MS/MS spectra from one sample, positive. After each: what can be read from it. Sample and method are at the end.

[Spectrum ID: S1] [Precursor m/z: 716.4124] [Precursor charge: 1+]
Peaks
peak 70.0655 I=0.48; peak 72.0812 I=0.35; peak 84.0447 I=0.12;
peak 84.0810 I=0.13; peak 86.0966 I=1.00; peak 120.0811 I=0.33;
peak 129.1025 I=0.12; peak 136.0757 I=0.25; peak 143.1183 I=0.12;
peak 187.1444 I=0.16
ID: Small ions: 143.1183 C7H15N2O+, 136.0757 C8H10NO+, 129.1025 C6H13N2O+, 120.0811 C8H10N+, 86.0966 C5H12N+, 84.0810 C5H10N+, 84.0447 C4H6NO+, 72.0812 C4H10N+, 70.0655 C4H8N+. Possible markers: 136.0757 (tyrosine immonium), 120.0811 (phenylalanine immonium), 86.0966 (leucine or isoleucine immonium). Candidate ion formulas, none certain: C38H58N3O10+, score 0.16. tR 3.1 min.

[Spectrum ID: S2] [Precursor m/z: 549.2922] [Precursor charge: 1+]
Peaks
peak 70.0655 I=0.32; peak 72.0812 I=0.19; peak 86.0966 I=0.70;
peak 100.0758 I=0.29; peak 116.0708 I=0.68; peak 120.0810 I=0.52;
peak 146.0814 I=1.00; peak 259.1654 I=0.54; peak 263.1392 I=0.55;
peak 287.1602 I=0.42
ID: Likely formula C27H40N4O8 ([M+H]+, ion C27H41N4O8+). tR 3.1 min.
Assigned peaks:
- 287.1602: C13H23N2O5+
- 263.1392: C14H19N2O3+
- 259.1654: C12H23N2O4+
- 146.0814: C6H12NO3+
- 120.0810: C8H10N+
- 116.0708: C5H10NO2+
- 100.0758: C5H10NO+
- 86.0966: C5H12N+
- 72.0812: C4H10N+
- 70.0655: C4H8N+

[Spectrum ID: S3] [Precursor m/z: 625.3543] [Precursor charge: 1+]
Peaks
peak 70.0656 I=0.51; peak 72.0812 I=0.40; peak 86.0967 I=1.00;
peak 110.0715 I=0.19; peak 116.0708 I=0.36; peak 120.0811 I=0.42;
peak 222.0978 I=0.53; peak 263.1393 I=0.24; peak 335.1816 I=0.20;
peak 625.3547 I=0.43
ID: Small ions: 120.0811 C8H10N+, 116.0708 C5H10NO2+, 110.0715 C5H8N3+, 86.0967 C5H12N+, 72.0812 C4H10N+, 70.0656 C4H8N+. Possible markers: 120.0811 (phenylalanine immonium), 110.0715 (histidine immonium), 86.0967 (leucine or isoleucine immonium). tR 3.1 min.

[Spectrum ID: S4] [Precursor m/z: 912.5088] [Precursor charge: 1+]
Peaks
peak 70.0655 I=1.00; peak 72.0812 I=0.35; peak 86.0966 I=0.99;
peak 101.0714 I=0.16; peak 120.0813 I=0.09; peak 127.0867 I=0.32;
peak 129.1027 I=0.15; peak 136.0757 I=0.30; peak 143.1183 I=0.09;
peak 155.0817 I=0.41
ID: Small ions: 155.0817 C7H11N2O2+, 143.1183 C7H15N2O+, 136.0757 C8H10NO+, 129.1027 C6H13N2O+, 127.0867 C6H11N2O+, 120.0813 C8H10N+, 101.0714 C4H9N2O+, 86.0966 C5H12N+, 72.0812 C4H10N+, 70.0655 C4H8N+. Possible markers: 136.0757 (tyrosine immonium), 86.0966 (leucine or isoleucine immonium), 70.0655 (proline immonium). tR 3.1 min.

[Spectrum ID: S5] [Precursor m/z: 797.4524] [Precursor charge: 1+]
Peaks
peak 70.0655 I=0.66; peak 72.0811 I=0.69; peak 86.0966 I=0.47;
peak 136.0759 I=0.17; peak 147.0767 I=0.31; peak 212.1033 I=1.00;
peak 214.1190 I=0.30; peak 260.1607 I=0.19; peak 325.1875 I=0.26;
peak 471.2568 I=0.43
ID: Likely formula C35H60N10O11 ([M+H]+, ion C35H61N10O11+). Class: Polypeptides. tR 3.0 min.
Assigned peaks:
- 260.1607: C11H22N3O4+
- 214.1190: C9H16N3O3+
- 212.1033: C9H14N3O3+
- 147.0767: C5H11N2O3+
- 136.0759: C8H10NO+
- 86.0966: C5H12N+
- 72.0811: C4H10N+
- 70.0655: C4H8N+

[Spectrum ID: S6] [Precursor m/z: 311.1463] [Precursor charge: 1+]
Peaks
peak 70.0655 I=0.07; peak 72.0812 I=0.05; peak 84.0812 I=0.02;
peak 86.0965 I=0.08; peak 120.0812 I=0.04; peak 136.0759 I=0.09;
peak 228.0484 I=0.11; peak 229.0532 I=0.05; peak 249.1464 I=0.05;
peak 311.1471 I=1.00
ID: Ion formula probably C12H19N6O4+. The call may need more than this one scan. tR 3.2 min.
Assigned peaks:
- 311.1471: precursor
- 249.1464: C11H17N6O+ (CH2O3 lost)
- 136.0759: C8H10NO+
- 120.0812: C8H10N+
- 86.0965: C5H12N+
- 84.0812: C5H10N+
- 72.0812: C4H10N+
- 70.0655: C4H8N+
Ranked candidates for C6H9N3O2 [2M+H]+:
- histidine, NC(Cc1c[nH]cn1)C(=O)O: 0.30
- none of these: 0.70

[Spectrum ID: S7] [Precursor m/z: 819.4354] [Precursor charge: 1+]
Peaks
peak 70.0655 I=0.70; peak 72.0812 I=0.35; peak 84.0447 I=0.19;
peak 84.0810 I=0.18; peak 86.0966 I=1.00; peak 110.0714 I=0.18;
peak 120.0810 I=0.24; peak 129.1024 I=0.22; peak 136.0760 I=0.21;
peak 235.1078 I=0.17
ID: Ion formula probably C35H60N10NaO11+. This ion alone may not settle the call. tR 3.1 min.
Assigned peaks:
- 235.1078: C12H15N2O3+
- 136.0760: C8H10NO+
- 129.1024: C6H13N2O+
- 120.0810: C8H10N+
- 110.0714: C5H8N3+
- 86.0966: C5H12N+
- 84.0810: C5H10N+
- 84.0447: C4H6NO+
- 72.0812: C4H10N+
- 70.0655: C4H8N+

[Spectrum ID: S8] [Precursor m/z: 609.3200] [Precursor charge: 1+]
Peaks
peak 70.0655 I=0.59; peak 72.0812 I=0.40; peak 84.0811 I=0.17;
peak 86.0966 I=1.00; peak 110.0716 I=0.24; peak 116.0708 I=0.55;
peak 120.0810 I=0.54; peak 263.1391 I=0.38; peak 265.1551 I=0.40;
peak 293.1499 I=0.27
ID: Small ions: 120.0810 C8H10N+, 116.0708 C5H10NO2+, 110.0716 C5H8N3+, 86.0966 C5H12N+, 84.0811 C5H10N+, 72.0812 C4H10N+, 70.0655 C4H8N+. Possible markers: 120.0810 (phenylalanine immonium), 110.0716 (histidine immonium), 86.0966 (leucine or isoleucine immonium). tR 3.0 min.

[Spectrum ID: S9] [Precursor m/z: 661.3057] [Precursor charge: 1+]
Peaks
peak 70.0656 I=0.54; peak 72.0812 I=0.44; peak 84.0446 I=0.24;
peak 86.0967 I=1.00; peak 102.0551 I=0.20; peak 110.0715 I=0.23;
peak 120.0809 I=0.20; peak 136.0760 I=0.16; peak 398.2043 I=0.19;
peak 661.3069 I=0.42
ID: Likely formula C30H46N4O11 ([M+Na]+, ion C30H46N4NaO11+). This scan alone may not settle the call. tR 3.0 min.
Assigned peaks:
- 661.3069: precursor
- 136.0760: C8H10NO+
- 120.0809: C8H10N+
- 110.0715: C5H8N3+
- 102.0551: C4H8NO2+
- 86.0967: C5H12N+
- 84.0446: C4H6NO+
- 72.0812: C4H10N+
- 70.0656: C4H8N+
Ranked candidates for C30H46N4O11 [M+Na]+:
- CC(C)CC(NC(=O)C(NCC(=O)C(O)C(O)C(O)CO)C(C)O)C(=O)NC(Cc1ccccc1)C(=O)N1CCCC1C(=O)O (in silico): 0.08
- CC(C)CC(NC(=O)C1CCCN1C(=O)C(NCC(=O)C(O)C(O)C(O)CO)C(C)O)C(=O)NC(Cc1ccccc1)C(=O)O (in silico): 0.06
- none of these: 0.86

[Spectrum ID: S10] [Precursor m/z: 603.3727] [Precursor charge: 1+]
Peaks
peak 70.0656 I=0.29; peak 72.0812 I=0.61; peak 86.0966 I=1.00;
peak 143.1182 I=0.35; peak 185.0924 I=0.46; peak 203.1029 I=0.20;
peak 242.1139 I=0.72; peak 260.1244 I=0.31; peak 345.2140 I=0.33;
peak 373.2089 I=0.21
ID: Ion formula probably C27H51N6O9+. tR 3.1 min.
Assigned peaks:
- 373.2089: C16H29N4O6+
- 345.2140: C15H29N4O5+
- 260.1244: C10H18N3O5+
- 242.1139: C10H16N3O4+
- 203.1029: C8H15N2O4+
- 185.0924: C8H13N2O3+
- 143.1182: C7H15N2O+
- 86.0966: C5H12N+
- 72.0812: C4H10N+
- 70.0656: C4H8N+

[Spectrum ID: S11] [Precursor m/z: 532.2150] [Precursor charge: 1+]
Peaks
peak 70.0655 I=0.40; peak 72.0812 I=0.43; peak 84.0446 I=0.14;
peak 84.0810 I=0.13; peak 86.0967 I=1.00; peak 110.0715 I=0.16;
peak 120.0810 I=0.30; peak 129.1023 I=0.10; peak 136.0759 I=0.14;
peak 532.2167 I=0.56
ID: Small ions: 136.0759 C8H10NO+, 129.1023 C6H13N2O+, 120.0810 C8H10N+, 110.0715 C5H8N3+, 86.0967 C5H12N+, 84.0810 C5H10N+, 84.0446 C4H6NO+, 72.0812 C4H10N+, 70.0655 C4H8N+. Possible markers: 120.0810 (phenylalanine immonium), 110.0715 (histidine immonium), 86.0967 (leucine or isoleucine immonium). Candidate ion formulas, none certain: C22H34N3O12+, score 0.16. tR 3.3 min.

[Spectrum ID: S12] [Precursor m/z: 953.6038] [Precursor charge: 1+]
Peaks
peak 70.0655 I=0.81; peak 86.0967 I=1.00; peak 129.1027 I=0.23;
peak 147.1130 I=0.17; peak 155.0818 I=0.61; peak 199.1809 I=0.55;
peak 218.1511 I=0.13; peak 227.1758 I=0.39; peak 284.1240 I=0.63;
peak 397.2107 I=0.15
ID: Likely formula C45H80N10O12 ([M+H]+, ion C45H81N10O12+). tR 3.2 min.
Assigned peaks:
- 397.2107: C19H25N8O2+
- 284.1240: C12H18N3O5+
- 227.1758: C12H23N2O2+
- 218.1511: C9H20N3O3+
- 199.1809: C11H23N2O+
- 155.0818: C7H11N2O2+
- 147.1130: C6H15N2O2+
- 129.1027: C6H13N2O+
- 86.0967: C5H12N+
- 70.0655: C4H8N+

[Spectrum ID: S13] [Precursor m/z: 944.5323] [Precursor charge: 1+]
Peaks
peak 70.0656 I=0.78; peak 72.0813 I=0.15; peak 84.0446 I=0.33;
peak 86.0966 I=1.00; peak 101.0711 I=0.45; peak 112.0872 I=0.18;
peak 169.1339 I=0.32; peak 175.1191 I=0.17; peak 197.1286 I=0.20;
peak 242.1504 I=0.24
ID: Ion formula probably C43H70N13O11+. tR 3.0 min.
Assigned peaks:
- 242.1504: C11H20N3O3+
- 197.1286: C10H17N2O2+
- 175.1191: C6H15N4O2+
- 169.1339: C9H17N2O+
- 112.0872: C5H10N3+
- 101.0711: C4H9N2O+
- 86.0966: C5H12N+
- 84.0446: C4H6NO+
- 72.0813: C4H10N+
- 70.0656: C4H8N+

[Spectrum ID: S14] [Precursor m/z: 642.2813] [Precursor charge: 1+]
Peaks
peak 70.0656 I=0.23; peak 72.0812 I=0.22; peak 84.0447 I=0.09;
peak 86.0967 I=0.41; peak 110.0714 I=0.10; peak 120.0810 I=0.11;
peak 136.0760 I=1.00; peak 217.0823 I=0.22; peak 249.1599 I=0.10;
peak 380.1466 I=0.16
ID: Likely formula C28H43N5O10S ([M+H]+, ion C28H44N5O10S+). Class: Polypeptides. tR 3.0 min.
Assigned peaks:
- 249.1599: C14H21N2O2+
- 217.0823: C8H13N2O5+
- 136.0760: C8H10NO+
- 120.0810: C8H10N+
- 110.0714: C5H8N3+
- 86.0967: C5H12N+
- 84.0447: C4H6NO+
- 72.0812: C4H10N+
- 70.0656: C4H8N+

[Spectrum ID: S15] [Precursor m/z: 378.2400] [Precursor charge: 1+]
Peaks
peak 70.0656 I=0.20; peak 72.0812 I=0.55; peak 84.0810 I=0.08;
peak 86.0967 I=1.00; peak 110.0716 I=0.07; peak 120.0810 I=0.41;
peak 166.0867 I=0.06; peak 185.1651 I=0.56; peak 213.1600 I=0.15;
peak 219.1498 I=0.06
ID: [M+H]+ of C20H31N3O4; a weak lead is Val-Ile-Phe, CCC(C)C(NC(=O)C(N)C(C)C)C(=O)NC(Cc1ccccc1)C(=O)O or something close to it. tR 3.1 min.
Assigned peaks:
- 219.1498: C13H19N2O+
- 213.1600: C11H21N2O2+
- 185.1651: C10H21N2O+
- 166.0867: C9H12NO2+
- 120.0810: C8H10N+
- 110.0716: C5H8N3+
- 86.0967: C5H12N+
- 84.0810: C5H10N+
- 72.0812: C4H10N+
- 70.0656: C4H8N+
Ranked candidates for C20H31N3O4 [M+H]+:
- Val-Leu-Phe, CC(C)CC(NC(=O)C(N)C(C)C)C(=O)NC(Cc1ccccc1)C(=O)O: 0.19
- Val-Ile-Phe, CCC(C)C(NC(=O)C(N)C(C)C)C(=O)NC(Cc1ccccc1)C(=O)O: 0.08
- none of these: 0.73

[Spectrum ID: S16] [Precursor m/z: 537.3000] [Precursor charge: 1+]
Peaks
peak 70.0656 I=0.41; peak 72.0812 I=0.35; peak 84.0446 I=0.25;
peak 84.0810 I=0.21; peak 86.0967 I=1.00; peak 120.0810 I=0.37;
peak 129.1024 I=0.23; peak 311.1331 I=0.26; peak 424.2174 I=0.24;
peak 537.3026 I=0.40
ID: Ion formula probably C23H42N6NaO7+. The call may need more than this one scan. tR 2.9 min.
Assigned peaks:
- 537.3026: precursor
- 424.2174: C17H31N5NaO6+
- 311.1331: C11H20N4NaO5+
- 129.1024: C6H13N2O+
- 120.0810: C8H10N+
- 86.0967: C5H12N+
- 84.0810: C5H10N+
- 84.0446: C4H6NO+
- 72.0812: C4H10N+
- 70.0656: C4H8N+

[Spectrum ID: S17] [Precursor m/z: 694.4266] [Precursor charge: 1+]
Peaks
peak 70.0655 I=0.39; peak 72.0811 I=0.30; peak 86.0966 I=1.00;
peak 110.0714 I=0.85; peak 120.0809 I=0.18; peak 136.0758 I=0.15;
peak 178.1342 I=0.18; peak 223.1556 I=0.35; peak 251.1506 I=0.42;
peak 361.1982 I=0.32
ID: Likely formula C32H55N9O8 ([M+H]+, ion C32H56N9O8+). tR 3.1 min.
Assigned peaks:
- 251.1506: C12H19N4O2+
- 223.1556: C11H19N4O+
- 178.1342: C10H16N3+
- 136.0758: C8H10NO+
- 120.0809: C8H10N+
- 110.0714: C5H8N3+
- 86.0966: C5H12N+
- 72.0811: C4H10N+
- 70.0655: C4H8N+

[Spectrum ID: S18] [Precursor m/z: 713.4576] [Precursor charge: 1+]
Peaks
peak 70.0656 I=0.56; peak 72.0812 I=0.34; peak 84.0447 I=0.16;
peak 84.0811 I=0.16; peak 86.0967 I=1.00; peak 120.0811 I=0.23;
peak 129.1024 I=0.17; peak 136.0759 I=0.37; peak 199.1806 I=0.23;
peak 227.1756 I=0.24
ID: Ion formula probably C33H61N8O9+. tR 3.2 min.
Assigned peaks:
- 227.1756: C12H23N2O2+
- 199.1806: C11H23N2O+
- 136.0759: C8H10NO+
- 129.1024: C6H13N2O+
- 120.0811: C8H10N+
- 86.0967: C5H12N+
- 84.0811: C5H10N+
- 84.0447: C4H6NO+
- 72.0812: C4H10N+
- 70.0656: C4H8N+

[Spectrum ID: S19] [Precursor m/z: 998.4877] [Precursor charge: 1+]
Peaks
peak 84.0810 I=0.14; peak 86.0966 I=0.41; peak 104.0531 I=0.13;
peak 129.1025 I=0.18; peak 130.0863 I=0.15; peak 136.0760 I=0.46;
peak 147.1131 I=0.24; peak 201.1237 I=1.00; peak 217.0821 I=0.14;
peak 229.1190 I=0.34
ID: Ion formula probably C44H72N9O15S+. Class: Polypeptides. tR 3.3 min.
Assigned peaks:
- 201.1237: C9H17N2O3+
- 147.1131: C6H15N2O2+
- 136.0760: C8H10NO+
- 130.0863: C6H12NO2+
- 129.1025: C6H13N2O+
- 104.0531: C4H10NS+
- 86.0966: C5H12N+
- 84.0810: C5H10N+

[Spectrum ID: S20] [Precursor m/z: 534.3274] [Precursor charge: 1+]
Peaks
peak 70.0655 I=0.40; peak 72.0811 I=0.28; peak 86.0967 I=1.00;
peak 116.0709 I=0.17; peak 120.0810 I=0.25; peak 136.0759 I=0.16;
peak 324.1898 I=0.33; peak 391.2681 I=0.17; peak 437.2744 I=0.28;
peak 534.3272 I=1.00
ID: Likely formula C25H45N5O6 ([M+Na]+, ion C25H45N5NaO6+). This ion alone may not settle the call. tR 3.2 min.
Assigned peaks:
- 534.3272: precursor
- 437.2744: C20H38N4NaO5+ (C5H7NO lost)
- 391.2681: C19H36N4NaO3+
- 324.1898: C14H27N3NaO4+
- 136.0759: C8H10NO+
- 120.0810: C8H10N+
- 116.0709: C5H10NO2+
- 86.0967: C5H12N+
- 72.0811: C4H10N+
- 70.0655: C4H8N+

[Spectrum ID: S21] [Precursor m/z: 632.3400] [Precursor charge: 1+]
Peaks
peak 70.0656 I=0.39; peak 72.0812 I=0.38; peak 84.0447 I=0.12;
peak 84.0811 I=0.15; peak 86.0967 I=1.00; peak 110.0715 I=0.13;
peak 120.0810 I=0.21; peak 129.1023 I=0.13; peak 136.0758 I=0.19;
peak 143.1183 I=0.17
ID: Ion formula probably C30H46N7O8+. tR 3.3 min.
Assigned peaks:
- 143.1183: C7H15N2O+
- 136.0758: C8H10NO+
- 129.1023: C6H13N2O+
- 120.0810: C8H10N+
- 110.0715: C5H8N3+
- 86.0967: C5H12N+
- 84.0811: C5H10N+
- 84.0447: C4H6NO+
- 72.0812: C4H10N+
- 70.0656: C4H8N+

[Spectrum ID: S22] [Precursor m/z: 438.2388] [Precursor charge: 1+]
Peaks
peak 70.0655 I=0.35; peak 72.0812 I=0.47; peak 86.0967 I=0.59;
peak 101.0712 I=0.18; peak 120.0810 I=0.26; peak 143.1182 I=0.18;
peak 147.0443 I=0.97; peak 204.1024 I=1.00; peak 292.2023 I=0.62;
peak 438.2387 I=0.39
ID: Tentatively Dicoumaroyl Spermidine, O=C(C=Cc1ccc(O)cc1)NCCCCNCCCNC(=O)C=Cc1ccc(O)cc1 (C25H31N3O4, [M+H]+). tR 3.0 min.
Assigned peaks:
- 438.2387: precursor
- 292.2023: C16H26N3O2+
- 204.1024: C12H14NO2+
- 147.0443: C9H7O2+
- 143.1182: C7H15N2O+
- 120.0810: C8H10N+
- 101.0712: C4H9N2O+
- 86.0967: C5H12N+
- 72.0812: C4H10N+
- 70.0655: C4H8N+
Ranked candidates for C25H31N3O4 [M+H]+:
- Dicoumaroyl Spermidine, O=C(C=Cc1ccc(O)cc1)NCCCCNCCCNC(=O)C=Cc1ccc(O)cc1: 0.50
- O=C1CC(c2ccc(O)cc2)NCCCN(C(=O)C=Cc2ccc(O)cc2)CCCCN1: 0.09
- O=C1CC(c2ccc(O)cc2)NCCCCN(C(=O)C=Cc2ccc(O)cc2)CCCN1 (in silico): 0.03
- none of these: 0.38

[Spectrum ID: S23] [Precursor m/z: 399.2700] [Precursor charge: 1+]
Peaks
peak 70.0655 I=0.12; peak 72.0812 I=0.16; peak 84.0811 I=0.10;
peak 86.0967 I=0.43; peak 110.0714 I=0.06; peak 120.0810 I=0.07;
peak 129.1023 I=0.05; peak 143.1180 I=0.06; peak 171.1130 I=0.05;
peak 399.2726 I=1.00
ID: Small ions: 171.1130 C8H15N2O2+, 143.1180 C7H15N2O+, 129.1023 C6H13N2O+, 120.0810 C8H10N+, 110.0714 C5H8N3+, 86.0967 C5H12N+, 84.0811 C5H10N+, 72.0812 C4H10N+, 70.0655 C4H8N+. Possible markers: 120.0810 (phenylalanine immonium), 86.0967 (leucine or isoleucine immonium), 84.0811 (lysine or pipecolate immonium). tR 3.2 min.

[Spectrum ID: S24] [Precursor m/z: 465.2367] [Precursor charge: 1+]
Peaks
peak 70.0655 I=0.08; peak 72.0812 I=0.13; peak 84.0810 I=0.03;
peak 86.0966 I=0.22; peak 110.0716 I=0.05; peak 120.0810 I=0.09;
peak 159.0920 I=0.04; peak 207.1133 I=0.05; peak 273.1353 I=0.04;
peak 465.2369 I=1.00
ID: Ion formula probably C25H34N2NaO5+. This ion alone may not settle the call. tR 3.3 min.
Assigned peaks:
- 465.2369: precursor
- 273.1353: C16H19NO3+•
- 207.1133: C11H15N2O2+
- 159.0920: C10H11N2+
- 120.0810: C8H10N+
- 86.0966: C5H12N+
- 84.0810: C5H10N+
- 72.0812: C4H10N+
- 70.0655: C4H8N+

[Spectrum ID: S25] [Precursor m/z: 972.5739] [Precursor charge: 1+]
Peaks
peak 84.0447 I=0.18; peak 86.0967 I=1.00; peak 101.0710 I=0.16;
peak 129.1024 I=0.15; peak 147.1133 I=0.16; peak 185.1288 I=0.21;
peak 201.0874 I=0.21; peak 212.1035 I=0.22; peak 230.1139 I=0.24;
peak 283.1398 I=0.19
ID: Small ions: 147.1133 C6H15N2O2+, 129.1024 C6H13N2O+, 101.0710 C4H9N2O+, 86.0967 C5H12N+, 84.0447 C4H6NO+. Possible markers: 86.0967 (leucine or isoleucine immonium), 84.0447 (glutamate or glutamine fragment). tR 3.0 min.

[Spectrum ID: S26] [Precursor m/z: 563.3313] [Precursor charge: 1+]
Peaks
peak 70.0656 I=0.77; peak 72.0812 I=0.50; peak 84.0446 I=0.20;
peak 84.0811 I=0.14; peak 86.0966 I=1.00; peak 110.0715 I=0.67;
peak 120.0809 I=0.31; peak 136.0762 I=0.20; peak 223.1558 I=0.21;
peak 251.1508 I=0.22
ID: Ion formula probably C26H43N8O6+. This ion alone may not settle the call. tR 3.1 min.
Assigned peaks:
- 251.1508: C12H19N4O2+
- 223.1558: C11H19N4O+
- 136.0762: C8H10NO+
- 120.0809: C8H10N+
- 110.0715: C5H8N3+
- 86.0966: C5H12N+
- 84.0811: C5H10N+
- 84.0446: C4H6NO+
- 72.0812: C4H10N+
- 70.0656: C4H8N+

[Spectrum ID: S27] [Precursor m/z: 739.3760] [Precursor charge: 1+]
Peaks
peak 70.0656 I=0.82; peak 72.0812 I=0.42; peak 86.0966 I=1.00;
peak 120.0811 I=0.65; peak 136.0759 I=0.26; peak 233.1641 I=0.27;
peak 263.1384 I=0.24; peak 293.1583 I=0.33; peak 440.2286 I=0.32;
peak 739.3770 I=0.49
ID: Ion formula probably C34H52N8NaO9+. This ion alone may not settle the call. tR 3.3 min.
Assigned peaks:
- 739.3770: precursor
- 233.1641: C12H19N5+•
- 136.0759: C8H10NO+
- 120.0811: C8H10N+
- 86.0966: C5H12N+
- 72.0812: C4H10N+
- 70.0656: C4H8N+

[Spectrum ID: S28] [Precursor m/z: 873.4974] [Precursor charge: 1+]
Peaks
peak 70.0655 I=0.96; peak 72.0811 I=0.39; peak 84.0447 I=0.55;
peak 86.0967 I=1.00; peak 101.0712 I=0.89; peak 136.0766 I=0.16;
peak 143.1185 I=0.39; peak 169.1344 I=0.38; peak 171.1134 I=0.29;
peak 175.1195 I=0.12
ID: Small ions: 171.1134 C8H15N2O2+, 169.1344 C9H17N2O+, 143.1185 C7H15N2O+, 136.0766 C8H10NO+, 101.0712 C4H9N2O+, 86.0967 C5H12N+, 84.0447 C4H6NO+, 72.0811 C4H10N+, 70.0655 C4H8N+. Possible markers: 136.0766 (tyrosine immonium), 86.0967 (leucine or isoleucine immonium), 84.0447 (glutamate or glutamine fragment). tR 3.0 min.

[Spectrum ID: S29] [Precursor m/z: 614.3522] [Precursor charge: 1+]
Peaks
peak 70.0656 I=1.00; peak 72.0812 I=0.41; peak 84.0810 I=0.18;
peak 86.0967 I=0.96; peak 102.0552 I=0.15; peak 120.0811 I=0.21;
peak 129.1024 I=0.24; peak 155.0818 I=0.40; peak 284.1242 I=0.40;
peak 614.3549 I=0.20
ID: Ion formula probably C27H48N7O9+. tR 3.2 min.
Assigned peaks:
- 614.3549: precursor
- 284.1242: C12H18N3O5+
- 155.0818: C7H11N2O2+
- 129.1024: C6H13N2O+
- 120.0811: C8H10N+
- 102.0552: C4H8NO2+
- 86.0967: C5H12N+
- 84.0810: C5H10N+
- 72.0812: C4H10N+
- 70.0656: C4H8N+

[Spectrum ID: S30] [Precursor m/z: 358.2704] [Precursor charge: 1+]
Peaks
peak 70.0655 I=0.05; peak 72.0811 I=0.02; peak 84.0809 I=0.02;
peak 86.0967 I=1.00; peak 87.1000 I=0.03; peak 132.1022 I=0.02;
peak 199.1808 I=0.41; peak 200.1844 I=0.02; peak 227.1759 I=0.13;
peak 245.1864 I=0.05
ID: Likely formula C18H35N3O4 ([M+H]+, ion C18H36N3O4+). tR 3.2 min.
Assigned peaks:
- 245.1864: C12H25N2O3+
- 227.1759: C12H23N2O2+
- 199.1808: C11H23N2O+
- 86.0967: C5H12N+
- 70.0655: C4H8N+
Ranked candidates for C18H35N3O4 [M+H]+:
- Leu-leu-leu, CC(C)CC(N)C(=O)NC(CC(C)C)C(=O)NC(CC(C)C)C(=O)O: 0.15
- Ile-Ile-Ile, CCC(C)C(N)C(=O)NC(C(=O)NC(C(=O)O)C(C)CC)C(C)CC: 0.04
- none of these: 0.81

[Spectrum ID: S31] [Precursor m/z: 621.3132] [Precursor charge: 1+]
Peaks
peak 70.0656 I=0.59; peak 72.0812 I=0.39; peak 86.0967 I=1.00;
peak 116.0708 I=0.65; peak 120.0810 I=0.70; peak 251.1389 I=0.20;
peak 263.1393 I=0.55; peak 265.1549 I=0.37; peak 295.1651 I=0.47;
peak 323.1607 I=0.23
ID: Likely formula C30H44N4O10 ([M+H]+, ion C30H45N4O10+). Class: Carboxylic acids and derivatives. tR 3.0 min.
Assigned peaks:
- 323.1607: C16H23N2O5+
- 295.1651: C15H23N2O4+
- 265.1549: C14H21N2O3+
- 263.1393: C14H19N2O3+
- 251.1389: C13H19N2O3+
- 120.0810: C8H10N+
- 116.0708: C5H10NO2+
- 86.0967: C5H12N+
- 72.0812: C4H10N+
- 70.0656: C4H8N+

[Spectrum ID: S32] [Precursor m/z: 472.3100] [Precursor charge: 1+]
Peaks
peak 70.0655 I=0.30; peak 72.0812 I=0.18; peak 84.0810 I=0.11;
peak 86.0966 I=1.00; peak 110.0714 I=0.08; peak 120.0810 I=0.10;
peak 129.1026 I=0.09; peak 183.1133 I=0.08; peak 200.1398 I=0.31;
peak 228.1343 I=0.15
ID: Small ions: 129.1026 C6H13N2O+, 120.0810 C8H10N+, 110.0714 C5H8N3+, 86.0966 C5H12N+, 84.0810 C5H10N+, 72.0812 C4H10N+, 70.0655 C4H8N+. Possible markers: 86.0966 (leucine or isoleucine immonium), 70.0655 (proline immonium). tR 3.2 min.

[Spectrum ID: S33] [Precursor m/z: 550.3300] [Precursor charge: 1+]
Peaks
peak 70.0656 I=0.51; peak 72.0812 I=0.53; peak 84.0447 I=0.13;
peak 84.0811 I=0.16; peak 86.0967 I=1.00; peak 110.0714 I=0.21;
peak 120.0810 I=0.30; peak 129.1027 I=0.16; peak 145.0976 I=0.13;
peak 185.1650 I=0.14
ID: Small ions: 145.0976 C6H13N2O2+, 129.1027 C6H13N2O+, 120.0810 C8H10N+, 110.0714 C5H8N3+, 86.0967 C5H12N+, 84.0811 C5H10N+, 84.0447 C4H6NO+, 72.0812 C4H10N+, 70.0656 C4H8N+. Possible markers: 120.0810 (phenylalanine immonium), 110.0714 (histidine immonium), 86.0967 (leucine or isoleucine immonium). tR 3.1 min.

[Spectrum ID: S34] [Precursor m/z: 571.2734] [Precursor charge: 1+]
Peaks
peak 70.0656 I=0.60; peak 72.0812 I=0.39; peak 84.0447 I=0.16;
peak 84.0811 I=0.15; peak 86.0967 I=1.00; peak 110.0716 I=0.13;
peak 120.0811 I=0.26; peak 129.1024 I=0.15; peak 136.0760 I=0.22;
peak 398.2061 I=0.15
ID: Ion formula probably C27H40N4NaO8+. This ion alone may not settle the call. tR 3.2 min.
Assigned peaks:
- 398.2061: C20H29N3NaO4+
- 136.0760: C8H10NO+
- 129.1024: C6H13N2O+
- 120.0811: C8H10N+
- 110.0716: C5H8N3+
- 86.0967: C5H12N+
- 84.0811: C5H10N+
- 84.0447: C4H6NO+
- 72.0812: C4H10N+
- 70.0656: C4H8N+

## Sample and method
Species: Mus musculus
MS platform: Q Exactive
Extract: methanol-water (1:1)
Method: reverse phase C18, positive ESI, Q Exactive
Material: caecum
Project: ABX 3D Mouse Plates 1-16
Keywords: 3DMouse
